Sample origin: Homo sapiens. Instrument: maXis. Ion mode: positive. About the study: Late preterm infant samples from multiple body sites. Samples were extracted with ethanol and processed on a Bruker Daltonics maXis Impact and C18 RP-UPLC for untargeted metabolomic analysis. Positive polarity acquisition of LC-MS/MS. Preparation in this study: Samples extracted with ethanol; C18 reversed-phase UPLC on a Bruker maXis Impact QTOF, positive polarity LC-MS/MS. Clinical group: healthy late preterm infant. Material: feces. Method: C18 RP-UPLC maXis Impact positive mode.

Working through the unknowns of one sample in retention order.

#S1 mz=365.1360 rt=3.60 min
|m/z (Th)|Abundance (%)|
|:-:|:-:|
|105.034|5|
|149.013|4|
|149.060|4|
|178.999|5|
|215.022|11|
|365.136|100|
Tentative composition C20H22NaO5+. A better scan would help confirm this.

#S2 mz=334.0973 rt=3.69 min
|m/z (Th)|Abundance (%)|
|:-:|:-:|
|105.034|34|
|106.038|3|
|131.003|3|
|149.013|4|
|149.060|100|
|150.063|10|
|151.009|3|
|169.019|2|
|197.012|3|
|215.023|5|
No annotation.

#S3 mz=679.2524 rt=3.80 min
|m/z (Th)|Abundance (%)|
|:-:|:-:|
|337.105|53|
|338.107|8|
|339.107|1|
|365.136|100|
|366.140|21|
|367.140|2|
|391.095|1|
Tentative composition C38H40NaO10+. Another ion of the same compound would help confirm this.
